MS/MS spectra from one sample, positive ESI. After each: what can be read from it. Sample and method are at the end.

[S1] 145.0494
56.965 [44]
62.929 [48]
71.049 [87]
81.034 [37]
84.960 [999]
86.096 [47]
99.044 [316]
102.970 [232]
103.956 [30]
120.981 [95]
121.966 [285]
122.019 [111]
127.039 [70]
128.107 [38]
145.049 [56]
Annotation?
Best ion formula, uncertain: C6H9O4+. Much of the strong signal is not assigned to this ion. RT = 12 s

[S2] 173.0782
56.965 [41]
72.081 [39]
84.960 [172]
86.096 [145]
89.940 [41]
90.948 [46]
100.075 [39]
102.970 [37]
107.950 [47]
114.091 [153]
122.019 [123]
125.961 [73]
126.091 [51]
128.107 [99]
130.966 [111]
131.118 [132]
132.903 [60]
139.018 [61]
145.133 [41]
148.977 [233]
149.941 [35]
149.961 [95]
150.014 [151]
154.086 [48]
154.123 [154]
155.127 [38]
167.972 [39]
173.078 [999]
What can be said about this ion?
Fragments with one fitting formula: 100.075 C5H10NO+. RT = 13 s

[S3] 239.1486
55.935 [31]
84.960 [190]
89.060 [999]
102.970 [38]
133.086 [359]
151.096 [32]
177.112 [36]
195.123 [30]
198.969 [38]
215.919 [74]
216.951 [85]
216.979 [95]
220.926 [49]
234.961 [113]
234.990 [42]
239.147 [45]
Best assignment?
Likely pentaethylene glycol, OCCOCCOCCOCCOCCO (C10H22O6, [M+H]+). Likely class: Organooxygen compounds. RT = 13 s.
Peak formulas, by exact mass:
- 89.060 C4H9O2+ from *CCOCCO
- 133.086 C6H13O3+ from *CCOCCOCCO
- 239.147 precursor
Chance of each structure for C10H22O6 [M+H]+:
- pentaethylene glycol, OCCOCCOCCOCCOCCO (0.85)
- other (0.15)

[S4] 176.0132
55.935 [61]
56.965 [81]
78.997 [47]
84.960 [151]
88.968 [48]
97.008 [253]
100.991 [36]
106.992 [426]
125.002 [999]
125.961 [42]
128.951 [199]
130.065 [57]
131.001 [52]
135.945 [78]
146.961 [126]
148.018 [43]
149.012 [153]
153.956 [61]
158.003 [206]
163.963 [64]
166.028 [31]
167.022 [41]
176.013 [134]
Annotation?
Reads as calcium adduct ion (CaC6H6N3O+). RT = 14 s

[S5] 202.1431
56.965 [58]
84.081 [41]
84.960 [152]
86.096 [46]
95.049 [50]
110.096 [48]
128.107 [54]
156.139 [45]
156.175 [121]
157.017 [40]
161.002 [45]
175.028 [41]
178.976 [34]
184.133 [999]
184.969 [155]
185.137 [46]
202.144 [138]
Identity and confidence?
Best ion formula, uncertain: C10H20NO3+. RT = 14 s.
Peak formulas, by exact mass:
- 84.081 C5H10N+
- 86.096 C5H12N+
- 95.049 C6H7O+
- 110.096 C7H12N+ (loss of C3H8O3)
- 128.107 C7H14NO+ (loss of C3H6O2)
- 156.139 C9H18NO+ (loss of CH2O2)
- 184.133 C10H18NO2+ (loss of H2O)
- 202.144 precursor

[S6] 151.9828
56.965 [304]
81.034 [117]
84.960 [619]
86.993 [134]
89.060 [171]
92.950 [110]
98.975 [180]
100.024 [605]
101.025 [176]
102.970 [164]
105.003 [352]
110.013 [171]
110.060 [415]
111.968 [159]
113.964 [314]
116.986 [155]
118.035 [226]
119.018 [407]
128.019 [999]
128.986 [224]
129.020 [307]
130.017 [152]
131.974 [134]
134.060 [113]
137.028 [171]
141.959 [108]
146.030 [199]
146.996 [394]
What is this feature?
Unassigned. RT = 15 s

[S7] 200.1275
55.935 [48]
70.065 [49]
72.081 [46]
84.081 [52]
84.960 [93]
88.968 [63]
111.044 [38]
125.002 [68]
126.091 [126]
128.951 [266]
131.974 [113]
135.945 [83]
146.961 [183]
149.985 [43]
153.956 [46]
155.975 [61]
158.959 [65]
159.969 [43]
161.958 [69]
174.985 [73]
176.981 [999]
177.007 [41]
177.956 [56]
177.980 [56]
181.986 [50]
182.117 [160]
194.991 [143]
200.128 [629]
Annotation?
Composition C10H18NO3+; not identified further. This scan alone may not settle the call. RT = 16 s

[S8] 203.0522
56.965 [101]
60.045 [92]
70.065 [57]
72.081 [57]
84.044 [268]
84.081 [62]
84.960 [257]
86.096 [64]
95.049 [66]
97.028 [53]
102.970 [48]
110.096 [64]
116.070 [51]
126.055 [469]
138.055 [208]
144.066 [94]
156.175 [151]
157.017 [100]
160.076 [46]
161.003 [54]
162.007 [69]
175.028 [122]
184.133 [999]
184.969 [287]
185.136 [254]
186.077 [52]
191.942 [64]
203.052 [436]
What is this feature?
Best ion formula, uncertain: C6H12NaO6+. This scan alone may not settle the call. Much of the strong signal is not assigned to this ion. RT = 16 s

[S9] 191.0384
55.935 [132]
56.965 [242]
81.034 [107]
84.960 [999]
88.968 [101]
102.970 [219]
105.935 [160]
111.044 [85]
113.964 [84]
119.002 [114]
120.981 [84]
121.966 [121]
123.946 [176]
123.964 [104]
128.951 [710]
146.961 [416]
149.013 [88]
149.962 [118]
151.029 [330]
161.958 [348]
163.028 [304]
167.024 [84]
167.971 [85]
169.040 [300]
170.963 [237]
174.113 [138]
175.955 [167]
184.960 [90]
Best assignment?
Reads as inorganic or metal-containing ion. RT = 17 s

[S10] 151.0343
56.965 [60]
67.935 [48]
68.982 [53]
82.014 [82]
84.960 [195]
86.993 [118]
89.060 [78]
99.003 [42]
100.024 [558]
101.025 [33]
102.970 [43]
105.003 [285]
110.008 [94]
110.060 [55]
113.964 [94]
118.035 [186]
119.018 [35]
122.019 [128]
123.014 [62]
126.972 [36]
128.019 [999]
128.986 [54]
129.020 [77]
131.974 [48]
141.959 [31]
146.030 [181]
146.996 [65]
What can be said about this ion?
Unknown. RT = 17 s

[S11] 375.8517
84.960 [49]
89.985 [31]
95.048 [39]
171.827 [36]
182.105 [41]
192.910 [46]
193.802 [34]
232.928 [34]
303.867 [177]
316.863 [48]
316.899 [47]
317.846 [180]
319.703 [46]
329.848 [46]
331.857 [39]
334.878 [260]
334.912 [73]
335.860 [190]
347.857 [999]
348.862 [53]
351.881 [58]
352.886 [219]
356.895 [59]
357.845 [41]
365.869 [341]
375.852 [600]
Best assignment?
Reads as inorganic or metal-containing ion. RT = 18 s

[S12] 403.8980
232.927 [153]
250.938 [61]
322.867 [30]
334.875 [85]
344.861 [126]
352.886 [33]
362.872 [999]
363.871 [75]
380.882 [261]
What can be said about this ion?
Reads as inorganic or metal-containing ion. RT = 18 s

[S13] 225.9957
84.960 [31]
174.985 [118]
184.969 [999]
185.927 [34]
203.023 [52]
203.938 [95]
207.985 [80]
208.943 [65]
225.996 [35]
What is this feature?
Reads as inorganic or metal-containing ion. RT = 18 s

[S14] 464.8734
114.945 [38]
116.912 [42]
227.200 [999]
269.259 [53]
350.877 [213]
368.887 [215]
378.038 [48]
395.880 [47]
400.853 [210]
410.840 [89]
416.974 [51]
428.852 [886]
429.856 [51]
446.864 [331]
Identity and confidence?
Reads as inorganic or metal-containing ion. RT = 18 s

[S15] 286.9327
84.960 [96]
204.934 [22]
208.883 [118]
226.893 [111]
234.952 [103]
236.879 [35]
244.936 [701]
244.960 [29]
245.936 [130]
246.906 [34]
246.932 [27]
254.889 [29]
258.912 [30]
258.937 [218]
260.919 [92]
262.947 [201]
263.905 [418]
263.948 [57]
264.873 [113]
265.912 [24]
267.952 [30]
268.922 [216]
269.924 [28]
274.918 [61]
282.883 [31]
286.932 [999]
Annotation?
Reads as inorganic or metal-containing ion. RT = 19 s

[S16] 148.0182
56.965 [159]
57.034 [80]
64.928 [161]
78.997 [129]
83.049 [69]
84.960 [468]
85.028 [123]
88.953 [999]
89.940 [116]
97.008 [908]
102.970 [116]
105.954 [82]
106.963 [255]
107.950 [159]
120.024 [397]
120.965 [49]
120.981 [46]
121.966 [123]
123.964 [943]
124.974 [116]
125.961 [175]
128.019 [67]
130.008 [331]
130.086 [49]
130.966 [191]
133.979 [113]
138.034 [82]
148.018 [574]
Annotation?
Precursor loses H2O to 130.008, CO to 120.024. Fragments with one fitting formula: 85.028 C4H5O2+, 83.049 C5H7O+, 57.034 C3H5O+. RT = 19 s

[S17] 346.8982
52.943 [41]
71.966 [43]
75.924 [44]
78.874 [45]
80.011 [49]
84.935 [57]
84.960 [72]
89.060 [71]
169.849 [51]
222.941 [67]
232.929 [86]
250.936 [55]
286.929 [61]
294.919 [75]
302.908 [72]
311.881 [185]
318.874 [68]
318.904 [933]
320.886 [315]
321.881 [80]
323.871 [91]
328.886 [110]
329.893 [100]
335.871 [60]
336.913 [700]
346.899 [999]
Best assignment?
Reads as inorganic or metal-containing ion. RT = 19 s

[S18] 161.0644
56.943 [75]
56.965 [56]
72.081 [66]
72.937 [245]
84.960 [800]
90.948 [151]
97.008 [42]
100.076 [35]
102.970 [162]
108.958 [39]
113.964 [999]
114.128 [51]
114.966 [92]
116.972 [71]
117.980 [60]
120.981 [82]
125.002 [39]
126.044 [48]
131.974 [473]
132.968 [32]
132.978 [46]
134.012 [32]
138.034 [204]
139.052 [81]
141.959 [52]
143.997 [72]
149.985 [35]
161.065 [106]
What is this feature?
No annotation. RT = 20 s

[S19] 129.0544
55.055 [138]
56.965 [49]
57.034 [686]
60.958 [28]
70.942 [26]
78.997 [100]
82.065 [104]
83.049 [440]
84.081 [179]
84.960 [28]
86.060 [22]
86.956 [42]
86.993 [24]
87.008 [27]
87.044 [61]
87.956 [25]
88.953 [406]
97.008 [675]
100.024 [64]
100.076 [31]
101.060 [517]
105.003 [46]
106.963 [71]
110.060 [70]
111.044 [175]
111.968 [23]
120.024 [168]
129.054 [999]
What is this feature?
Precursor loses H2O to 111.044, CO to 101.060, CH2O2 to 83.049, C2H2O3 to 55.055. Fragments with one fitting formula: 111.044 C6H7O2+, 101.060 C5H9O2+, 87.044 C4H7O2+, 83.049 C5H7O+, 57.034 C3H5O+, 55.055 C4H7+. RT = 20 s

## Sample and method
MS platform: Q Exactive
Study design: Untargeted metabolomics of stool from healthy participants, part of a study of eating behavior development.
Method: C18 RP-UHPLC, Q Exactive, positive mode
Run type: blank
Data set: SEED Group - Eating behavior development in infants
